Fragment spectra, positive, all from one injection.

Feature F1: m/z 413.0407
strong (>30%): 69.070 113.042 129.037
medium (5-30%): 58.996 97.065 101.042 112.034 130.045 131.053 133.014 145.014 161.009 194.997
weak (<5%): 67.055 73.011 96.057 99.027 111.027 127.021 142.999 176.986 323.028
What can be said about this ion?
Low-mass fragments fit 97.065 C6H9O+, 69.070 C5H9+. Formula candidates: C14H13N4O9S+ (97% of fragment height). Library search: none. Observed at 9.3 min.

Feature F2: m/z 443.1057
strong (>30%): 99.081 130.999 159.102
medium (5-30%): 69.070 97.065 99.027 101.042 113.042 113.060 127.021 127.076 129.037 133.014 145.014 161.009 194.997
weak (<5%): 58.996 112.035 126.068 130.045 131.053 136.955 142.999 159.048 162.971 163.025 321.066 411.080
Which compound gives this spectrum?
Formula candidates: C17H23N4O6S2+ (97% of fragment height). If right, neutral C17H22N4O6S2, [M+H]+. If C17H23N4O6S2+: assigned ions: 411.080 C16H19N4O5S2+, 162.971 C4H3O5S+, 159.102 C8H15O3+, 142.999 C6H7S2+, 131.053 C6H11OS+, 129.037 C6H9OS+, 127.076 C7H11O2+, 127.021 C6H7OS+, 113.060 C6H9O2+, 113.042 C6H9S+, 101.042 C5H9S+, 99.081 C6H11O+, 99.027 C5H7S+, 97.065 C6H9O+, 69.070 C5H9+. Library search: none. Observed at 9.3 min.

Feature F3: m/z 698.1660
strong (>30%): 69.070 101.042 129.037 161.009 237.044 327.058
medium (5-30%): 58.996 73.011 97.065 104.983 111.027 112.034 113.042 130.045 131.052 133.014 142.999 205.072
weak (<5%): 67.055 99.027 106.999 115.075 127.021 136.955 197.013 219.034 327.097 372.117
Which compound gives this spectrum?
Low-mass fragments fit 97.065 C6H9O+, 69.070 C5H9+. No confident formula. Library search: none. Observed at 9.2 min.

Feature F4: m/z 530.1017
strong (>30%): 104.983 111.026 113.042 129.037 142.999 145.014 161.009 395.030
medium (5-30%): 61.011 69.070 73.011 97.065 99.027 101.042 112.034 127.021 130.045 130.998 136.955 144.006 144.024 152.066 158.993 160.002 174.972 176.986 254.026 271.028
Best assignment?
Low-mass fragments fit 97.065 C6H9O+, 69.070 C5H9+. No confident formula. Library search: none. Observed at 9.4 min.

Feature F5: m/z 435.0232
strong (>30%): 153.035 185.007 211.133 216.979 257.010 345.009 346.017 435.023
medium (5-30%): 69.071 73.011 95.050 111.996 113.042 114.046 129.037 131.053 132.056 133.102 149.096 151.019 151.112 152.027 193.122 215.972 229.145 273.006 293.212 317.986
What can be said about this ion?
Low-mass fragments fit 151.112 C10H15O+, 149.096 C10H13O+, 95.050 C6H7O+. No confident formula. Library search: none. Observed at 9.3 min.

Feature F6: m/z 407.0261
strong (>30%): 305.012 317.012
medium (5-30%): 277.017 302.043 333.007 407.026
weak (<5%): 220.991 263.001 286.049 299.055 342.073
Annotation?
Formula candidates: C18H15O7S2+ (100% of fragment height); C12H16NaO12S+ (93% of fragment height). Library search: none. Observed at 9.2 min.

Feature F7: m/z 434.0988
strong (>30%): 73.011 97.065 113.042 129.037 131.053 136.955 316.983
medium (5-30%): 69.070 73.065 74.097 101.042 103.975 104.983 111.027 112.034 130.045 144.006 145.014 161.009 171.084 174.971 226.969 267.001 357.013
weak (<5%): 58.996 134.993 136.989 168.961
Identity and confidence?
Low-mass fragments fit 97.065 C6H9O+, 74.097 C4H12N+, 73.065 C4H9O+, 69.070 C5H9+. No confident formula. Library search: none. Observed at 9.4 min.

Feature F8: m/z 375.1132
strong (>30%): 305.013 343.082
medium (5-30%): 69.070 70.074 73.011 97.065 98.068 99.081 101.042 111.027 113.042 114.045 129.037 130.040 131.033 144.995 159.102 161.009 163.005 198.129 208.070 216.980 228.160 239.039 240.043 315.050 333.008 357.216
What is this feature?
Low-mass fragments fit 159.102 C8H15O3+, 130.040 C7H4N3+, 99.081 C6H11O+, 97.065 C6H9O+, 69.070 C5H9+. No confident formula. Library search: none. Observed at 9.2 min.

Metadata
MS platform: Q Exactive
Material: Onions
Method: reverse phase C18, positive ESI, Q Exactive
Extract: methanol-water 4:1
Dataset: Burger ingredients common human diet
